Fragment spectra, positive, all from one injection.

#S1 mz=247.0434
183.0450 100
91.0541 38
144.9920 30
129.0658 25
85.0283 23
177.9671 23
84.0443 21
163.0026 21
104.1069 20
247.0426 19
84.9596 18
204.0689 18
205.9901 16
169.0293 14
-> Best ion formula, uncertain: C8H16NaO3S2+. This ion alone may not settle the call. Collision energy 25.

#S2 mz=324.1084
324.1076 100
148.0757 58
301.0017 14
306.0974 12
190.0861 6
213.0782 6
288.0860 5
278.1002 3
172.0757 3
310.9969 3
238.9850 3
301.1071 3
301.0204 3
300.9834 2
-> Likely formula C15H17NO7 ([M+H]+, ion C15H18NO7+). (p = 0.86). Collision energy 10.
Fragment ions: 148.0757 C9H10NO+ | 172.0757 C11H10NO+ | 190.0861 C11H12NO2+ | 213.0782 C13H11NO2+• | 306.0974 C15H16NO6+ loss of H2O | 324.1076 C15H18NO7+ precursor

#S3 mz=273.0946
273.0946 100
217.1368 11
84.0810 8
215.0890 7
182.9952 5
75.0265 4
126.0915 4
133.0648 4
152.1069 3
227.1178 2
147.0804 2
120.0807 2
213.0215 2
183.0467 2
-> Small ions: 152.1069 C9H14NO+, 147.0804 C10H11O+, 126.0915 C7H12NO+, 120.0807 C8H10N+, 84.0810 C5H10N+. Collision energy 30.

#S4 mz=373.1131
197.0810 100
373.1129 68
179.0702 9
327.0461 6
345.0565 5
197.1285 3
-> Likely formula C16H20O10 ([M+H]+, ion C16H21O10+). A better scan would help confirm this. (p = 0.78). Collision energy 10.
Fragment ions: 179.0702 C10H11O3+ | 197.0810 C10H13O4+ | 373.1129 C16H21O10+ precursor

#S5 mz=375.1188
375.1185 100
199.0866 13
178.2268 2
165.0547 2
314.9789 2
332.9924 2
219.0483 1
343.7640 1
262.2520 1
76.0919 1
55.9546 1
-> Mass differences fit C6H8O6 to 199.0866. Formula candidates: C18H19N2O7+, score 0.22. Collision energy 10.

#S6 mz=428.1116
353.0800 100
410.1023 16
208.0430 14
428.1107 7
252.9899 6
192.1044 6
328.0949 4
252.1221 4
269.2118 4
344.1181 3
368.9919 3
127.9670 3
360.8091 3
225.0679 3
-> Likely formula C17H21N3O8S ([M+H]+, ion C17H22N3O8S+). A better scan would help confirm this. (p = 0.90). Collision energy 10.
Fragment ions: 208.0430 C10H10NO2S+ | 353.0800 C15H17N2O6S+ loss of C2H5NO2 | 410.1023 C17H20N3O7S+ loss of H2O | 428.1107 C17H22N3O8S+ precursor
Structure candidates for C17H21N3O8S [M+H]+, most likely first: CC(=O)Nc1ccc(O)c(SCC(NC(=O)CCC(=O)O)C(=O)NCC(=O)O)c1 (in silico): 16% | not listed: 84%

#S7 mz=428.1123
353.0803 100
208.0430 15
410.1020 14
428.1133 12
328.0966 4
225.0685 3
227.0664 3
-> Likely formula C17H21N3O8S ([M+H]+, ion C17H22N3O8S+). A better scan would help confirm this. (p = 0.90). Collision energy 10.
Fragment ions: 208.0430 C10H10NO2S+ | 353.0803 C15H17N2O6S+ loss of C2H5NO2 | 410.1020 C17H20N3O7S+ loss of H2O | 428.1133 C17H22N3O8S+ precursor
Structure candidates for C17H21N3O8S [M+H]+, most likely first: CC(=O)Nc1ccc(O)c(SCC(NC(=O)CCC(=O)O)C(=O)NCC(=O)O)c1 (in silico): 16% | not listed: 84%

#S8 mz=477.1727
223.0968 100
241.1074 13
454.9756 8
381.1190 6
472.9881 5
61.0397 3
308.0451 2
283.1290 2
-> Formula candidates: C19H29N2O12+, score 0.25. Collision energy 10.

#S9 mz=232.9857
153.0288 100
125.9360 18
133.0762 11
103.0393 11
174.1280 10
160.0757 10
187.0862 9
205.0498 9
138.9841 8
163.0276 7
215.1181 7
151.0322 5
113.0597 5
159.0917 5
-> Mass differences fit SO3 to 153.0288. Collision energy 30.

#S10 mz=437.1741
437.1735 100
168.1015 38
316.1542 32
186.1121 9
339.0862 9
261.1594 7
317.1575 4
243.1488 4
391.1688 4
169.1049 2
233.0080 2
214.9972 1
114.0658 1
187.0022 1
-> Likely formula C21H28N2O6S ([M+H]+, ion C21H29N2O6S+). (p = 0.88). Collision energy 20.
Fragment ions: 168.1015 C9H14NO2+ | 186.1121 C9H16NO3+ | 243.1488 C15H19N2O+ | 261.1594 C15H21N2O2+ | 316.1542 C18H22NO4+ | 391.1688 C20H27N2O4S+ loss of CH2O2 | 437.1735 C21H29N2O6S+ precursor
Structure candidates for C21H28N2O6S [M+H]+, most likely first: CN1C2CCC1C(C(=O)O)C(OC(=O)CC(SCC(N)C(=O)O)c1ccccc1)C2 (in silico): 17% | not listed: 83%

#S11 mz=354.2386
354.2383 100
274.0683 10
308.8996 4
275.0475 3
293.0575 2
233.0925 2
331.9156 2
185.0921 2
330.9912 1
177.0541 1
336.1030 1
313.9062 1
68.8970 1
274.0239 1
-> Best ion formula, uncertain: C18H32N3O4+. A better scan would help confirm this. Collision energy 15.

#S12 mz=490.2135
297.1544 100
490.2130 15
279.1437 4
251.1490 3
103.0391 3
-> Formula candidates: C18H36NO14+, score 0.87. Assuming C18H36NO14+: peaks explained: 297.1544 C12H25O8+, 279.1437 C12H23O7+. Collision energy 15.

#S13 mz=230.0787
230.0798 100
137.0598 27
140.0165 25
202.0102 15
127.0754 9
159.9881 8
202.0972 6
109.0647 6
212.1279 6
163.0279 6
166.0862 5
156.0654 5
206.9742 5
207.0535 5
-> The ion is C11H13NNaO3+. This ion alone may not settle the call. Collision energy 20.

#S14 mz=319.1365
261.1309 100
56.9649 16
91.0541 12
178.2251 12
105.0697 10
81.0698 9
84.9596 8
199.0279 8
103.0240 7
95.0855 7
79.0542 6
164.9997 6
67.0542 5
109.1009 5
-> The ion is C12H24NaO8+. A better scan would help confirm this. (p = 0.91). Collision energy 60.
Fragment ions: 67.0542 C5H7+ | 79.0542 C6H7+ | 81.0698 C6H9+ | 91.0541 C7H7+ | 95.0855 C7H11+ | 105.0697 C8H9+ | 109.1009 C8H13+ | 261.1309 C10H22NaO6+ loss of C2H2O2

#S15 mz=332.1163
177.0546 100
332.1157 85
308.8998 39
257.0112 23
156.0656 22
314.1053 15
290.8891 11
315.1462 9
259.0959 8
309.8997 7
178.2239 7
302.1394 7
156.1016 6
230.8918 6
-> Mass differences fit H2O to 314.1053. Small ions: 156.0656 C7H10NO3+. Collision energy 20.

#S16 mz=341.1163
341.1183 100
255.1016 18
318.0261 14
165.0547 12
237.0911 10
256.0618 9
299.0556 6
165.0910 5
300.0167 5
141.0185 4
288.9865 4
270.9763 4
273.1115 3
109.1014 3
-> Small ions: 141.0185 C6H5O4+, 109.1014 C8H13+. Collision energy 20.

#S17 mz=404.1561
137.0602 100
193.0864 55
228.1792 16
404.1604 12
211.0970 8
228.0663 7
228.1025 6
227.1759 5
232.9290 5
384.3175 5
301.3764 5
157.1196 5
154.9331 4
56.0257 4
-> Likely formula C17H22O10 ([M+NH4]+, ion C17H26NO10+). A better scan would help confirm this. (p = 0.92). Collision energy 20.
Fragment ions: 137.0602 C8H9O2+ | 193.0864 C11H13O3+ | 211.0970 C11H15O4+ | 228.1025 C14H14NO2+ | 404.1604 C17H26NO10+ precursor

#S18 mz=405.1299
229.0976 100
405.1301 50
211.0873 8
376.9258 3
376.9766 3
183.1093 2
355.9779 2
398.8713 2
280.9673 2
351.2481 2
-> Mass differences fit C6H8O6 to 229.0976. Formula candidates: C19H21N2O8+, score 0.67. Top candidate: [M+H]+ of C19H20N2O8. Assuming C19H21N2O8+: main product ions: 229.0976 C13H13N2O2+, 211.0873 C13H11N2O+. Collision energy 20.

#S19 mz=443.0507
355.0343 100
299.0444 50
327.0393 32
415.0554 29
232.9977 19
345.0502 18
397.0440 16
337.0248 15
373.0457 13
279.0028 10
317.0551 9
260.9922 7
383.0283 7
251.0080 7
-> Reads as metal adduct ion. A better scan would help confirm this. (p = 0.66). Collision energy 20.

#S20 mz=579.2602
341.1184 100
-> Formula candidates: C28H44NaO9S+, score 0.31. Collision energy 20.

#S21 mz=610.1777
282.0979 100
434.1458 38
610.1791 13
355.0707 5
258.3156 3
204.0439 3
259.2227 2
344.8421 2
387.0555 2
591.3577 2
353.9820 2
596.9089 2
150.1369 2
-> Best ion formula, uncertain: C27H32NO15+. A better scan would help confirm this. (p = 0.78). Collision energy 20.
Fragment ions: 282.0979 C13H16NO6+ | 434.1458 C21H24NO9+ | 610.1791 C27H32NO15+ precursor

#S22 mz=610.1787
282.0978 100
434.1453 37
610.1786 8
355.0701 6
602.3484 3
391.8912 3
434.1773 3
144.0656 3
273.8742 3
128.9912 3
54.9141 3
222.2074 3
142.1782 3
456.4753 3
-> Best ion formula, uncertain: C27H32NO15+. A better scan would help confirm this. (p = 0.69). Collision energy 20.
Fragment ions: 282.0978 C13H16NO6+ | 434.1453 C21H24NO9+ | 610.1786 C27H32NO15+ precursor

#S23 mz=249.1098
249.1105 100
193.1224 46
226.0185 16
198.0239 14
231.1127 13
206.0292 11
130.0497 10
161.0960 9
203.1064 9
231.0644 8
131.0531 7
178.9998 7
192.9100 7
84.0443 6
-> Small ions: 130.0497 C5H8NO3+, 84.0443 C4H6NO+. Collision energy 25.

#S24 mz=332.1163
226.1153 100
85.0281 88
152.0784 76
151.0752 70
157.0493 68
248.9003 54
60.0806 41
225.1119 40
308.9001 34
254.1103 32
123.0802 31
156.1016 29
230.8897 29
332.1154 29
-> Small ions: 123.0802 C8H11O+, 85.0281 C4H5O2+, 60.0806 C3H10N+. Collision energy 25.

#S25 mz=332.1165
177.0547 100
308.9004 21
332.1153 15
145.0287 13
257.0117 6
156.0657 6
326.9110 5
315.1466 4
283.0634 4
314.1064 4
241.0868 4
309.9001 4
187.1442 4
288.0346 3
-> Formula candidates: C14H22NO6S+, score 0.70. Top candidate: [M+H]+ of C14H21NO6S. Assuming C14H22NO6S+: fragments: 314.1064 C14H20NO5S+, 283.0634 C13H15O5S+, 177.0547 C10H9O3+, 156.0657 C7H10NO3+, 145.0287 C9H5O2+. Collision energy 25.

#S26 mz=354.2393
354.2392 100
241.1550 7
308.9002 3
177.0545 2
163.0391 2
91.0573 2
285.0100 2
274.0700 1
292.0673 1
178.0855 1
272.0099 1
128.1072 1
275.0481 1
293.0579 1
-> Best ion formula, uncertain: C18H32N3O4+. A better scan would help confirm this. Collision energy 25.

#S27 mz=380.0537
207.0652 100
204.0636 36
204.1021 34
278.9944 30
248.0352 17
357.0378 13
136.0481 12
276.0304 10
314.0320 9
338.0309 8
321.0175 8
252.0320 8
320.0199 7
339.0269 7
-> Best ion formula, uncertain: C13H17N3NaO5P2+. Collision energy 25.

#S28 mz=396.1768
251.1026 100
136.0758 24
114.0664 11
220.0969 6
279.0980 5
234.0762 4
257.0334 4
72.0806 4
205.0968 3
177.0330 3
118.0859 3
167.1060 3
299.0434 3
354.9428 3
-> [M+H]+ of C18H25N3O7; a weak lead is Asp-Tyr-Val, CC(C)C(NC(=O)C(Cc1ccc(O)cc1)NC(=O)C(N)CC(=O)O)C(=O)O or something close to it. (p = 0.51). Collision energy 25.
Fragment ions: 114.0664 C4H8N3O+ | 136.0758 C8H10NO+ | 220.0969 C12H14NO3+ | 251.1026 C12H15N2O4+ | 279.0980 C13H15N2O5+
Structure candidates for C18H25N3O7 [M+H]+, most likely first: Asp-Tyr-Val, CC(C)C(NC(=O)C(Cc1ccc(O)cc1)NC(=O)C(N)CC(=O)O)C(=O)O: 51% | not listed: 49%

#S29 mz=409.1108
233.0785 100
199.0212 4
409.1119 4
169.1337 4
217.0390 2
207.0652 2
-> Best ion formula, uncertain: C17H22NaO10+. (p = 0.69). Collision energy 25.
Fragment ions: 199.0212 C6H8NaO6+ | 233.0785 C11H14NaO4+ | 409.1119 C17H22NaO10+ precursor

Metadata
Organism listed for the study: Homo sapiens
Data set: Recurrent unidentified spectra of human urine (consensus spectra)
